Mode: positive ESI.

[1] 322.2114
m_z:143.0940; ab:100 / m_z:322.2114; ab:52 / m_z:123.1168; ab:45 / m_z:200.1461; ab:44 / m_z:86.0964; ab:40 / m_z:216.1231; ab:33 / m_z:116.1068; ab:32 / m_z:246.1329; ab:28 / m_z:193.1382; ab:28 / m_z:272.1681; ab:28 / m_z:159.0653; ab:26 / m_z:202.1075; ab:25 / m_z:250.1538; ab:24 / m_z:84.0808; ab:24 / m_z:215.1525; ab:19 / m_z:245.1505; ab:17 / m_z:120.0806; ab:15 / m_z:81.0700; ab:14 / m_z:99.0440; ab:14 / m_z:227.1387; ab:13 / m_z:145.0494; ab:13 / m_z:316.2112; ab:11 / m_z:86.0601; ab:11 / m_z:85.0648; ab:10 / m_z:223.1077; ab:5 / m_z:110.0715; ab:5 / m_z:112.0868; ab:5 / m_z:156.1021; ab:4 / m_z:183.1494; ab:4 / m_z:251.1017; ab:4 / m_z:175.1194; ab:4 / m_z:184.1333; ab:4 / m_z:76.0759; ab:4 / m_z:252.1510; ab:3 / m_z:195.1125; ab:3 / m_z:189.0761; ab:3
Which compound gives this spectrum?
Small ions: 123.1168 C9H15+, 120.0806 C8H10N+, 116.1068 C6H14NO+, 99.0440 C5H7O2+, 86.0964 C5H12N+, 86.0601 C4H8NO+, 85.0648 C5H9O+, 84.0808 C5H10N+, 81.0700 C6H9+. Retention time: 2.1 min.

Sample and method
Source: Homo sapiens
MS platform: Q Exactive
Material: tooth powder
Clinical group: no disease reported
Extract: methanol-water (1:1)
Method: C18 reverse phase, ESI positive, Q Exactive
Dataset: phase2 1000 teeth
